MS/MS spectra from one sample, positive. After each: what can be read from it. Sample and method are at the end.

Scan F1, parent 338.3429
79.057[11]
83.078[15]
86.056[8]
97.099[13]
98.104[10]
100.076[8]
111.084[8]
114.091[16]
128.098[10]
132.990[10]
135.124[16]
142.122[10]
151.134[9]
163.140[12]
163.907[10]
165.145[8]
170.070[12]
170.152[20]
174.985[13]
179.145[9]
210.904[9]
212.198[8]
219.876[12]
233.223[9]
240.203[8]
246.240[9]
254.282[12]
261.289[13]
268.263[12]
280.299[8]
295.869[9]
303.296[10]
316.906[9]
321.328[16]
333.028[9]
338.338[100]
Ion formula C22H44NO+; adduct and structure open. A better scan would help confirm this. RT = 11.3 min

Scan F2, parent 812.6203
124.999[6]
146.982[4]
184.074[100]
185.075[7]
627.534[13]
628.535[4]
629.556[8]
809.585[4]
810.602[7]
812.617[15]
Ion C46H87NO8P+, likely [M+H]+ of C46H86NO8P; structure open. Class: Glycerophospholipids. RT = 11.0 min.
Fragment ions: 124.999: C2H6O4P+; 184.074: C5H15NO4P+; 627.534: C41H71O4+ loss of C5H16NO4P; 812.617: C46H87NO8P+ (precursor)

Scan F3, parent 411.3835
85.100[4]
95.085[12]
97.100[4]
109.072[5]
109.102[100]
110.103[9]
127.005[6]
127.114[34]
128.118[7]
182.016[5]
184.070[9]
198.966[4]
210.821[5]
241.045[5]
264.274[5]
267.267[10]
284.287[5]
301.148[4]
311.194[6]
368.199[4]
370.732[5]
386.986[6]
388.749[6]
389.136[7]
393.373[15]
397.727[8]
Ion formula C26H51O3+; adduct and structure open. A better scan would help confirm this. RT = 11.4 min.
Fragment ions: 85.100: C6H13+; 95.085: C7H11+; 97.100: C7H13+; 109.102: C8H13+; 267.267: C18H35O+ loss of C8H16O2; 393.373: C26H49O2+ loss of H2O

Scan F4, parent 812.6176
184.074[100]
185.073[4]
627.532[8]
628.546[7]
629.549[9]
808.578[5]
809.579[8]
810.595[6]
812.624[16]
Likely the lipid PC 38:3 (C46H86NO8P, [M+H]+). RT = 10.7 min.
Fragment ions: 627.532: C41H71O4+ loss of C5H16NO4P; 629.549: C41H73O4+ loss of C5H14NO4P; 812.624: C46H87NO8P+ (precursor)

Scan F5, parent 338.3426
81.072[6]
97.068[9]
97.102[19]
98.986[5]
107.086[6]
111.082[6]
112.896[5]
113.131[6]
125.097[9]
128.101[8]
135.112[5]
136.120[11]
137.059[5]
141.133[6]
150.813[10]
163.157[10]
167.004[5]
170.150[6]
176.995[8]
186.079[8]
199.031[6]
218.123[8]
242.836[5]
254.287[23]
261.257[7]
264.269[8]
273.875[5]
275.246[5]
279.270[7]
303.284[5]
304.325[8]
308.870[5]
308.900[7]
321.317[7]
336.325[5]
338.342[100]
Ion formula C22H44NO+; adduct and structure open. A better scan would help confirm this. RT = 11.4 min

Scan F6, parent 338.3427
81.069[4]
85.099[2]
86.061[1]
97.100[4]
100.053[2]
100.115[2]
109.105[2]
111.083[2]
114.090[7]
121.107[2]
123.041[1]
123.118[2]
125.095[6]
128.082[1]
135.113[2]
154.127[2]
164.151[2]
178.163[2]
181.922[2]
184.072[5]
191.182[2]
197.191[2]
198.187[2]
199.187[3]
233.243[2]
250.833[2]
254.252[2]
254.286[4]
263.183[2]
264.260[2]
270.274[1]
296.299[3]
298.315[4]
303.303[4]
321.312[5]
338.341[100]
Candidate ion formulas, none certain: C22H44NO+, score 0.59. If right, neutral C22H43NO, [M+H]+. Assuming C22H44NO+: fragments: 321.312 C22H41O+, 303.303 C22H39+, 125.095 C8H13O+, 123.118 C9H15+, 114.090 C6H12NO+, 97.100 C7H13+, 86.061 C4H8NO+, 81.069 C6H9+. RT = 11.3 min

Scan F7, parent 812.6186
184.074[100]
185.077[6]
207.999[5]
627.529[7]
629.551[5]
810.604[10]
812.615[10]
Ion C46H87NO8P+, likely [M+H]+ of C46H86NO8P; structure open. Class: Glycerophospholipids. RT = 11.1 min.
Fragment ions: 207.999: C5H7NO6P+; 627.529: C41H71O4+ loss of C5H16NO4P; 629.551: C41H73O4+ loss of C5H14NO4P; 812.615: C46H87NO8P+ (precursor)

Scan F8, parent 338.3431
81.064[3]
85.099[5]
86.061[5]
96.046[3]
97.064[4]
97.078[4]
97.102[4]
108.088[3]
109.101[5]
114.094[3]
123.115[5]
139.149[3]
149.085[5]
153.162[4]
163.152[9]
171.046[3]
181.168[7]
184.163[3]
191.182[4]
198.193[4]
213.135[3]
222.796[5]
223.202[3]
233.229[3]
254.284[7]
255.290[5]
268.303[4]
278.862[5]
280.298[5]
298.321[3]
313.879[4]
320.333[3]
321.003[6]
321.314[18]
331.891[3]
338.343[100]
Tentative composition C22H44NO+. RT = 11.3 min

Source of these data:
Species: Mus musculus
Instrument: maXis
Preparation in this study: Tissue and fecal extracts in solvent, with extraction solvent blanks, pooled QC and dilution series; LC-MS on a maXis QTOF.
Material: fetal intestine
Data set: CalTech murine model autism study
MassIVE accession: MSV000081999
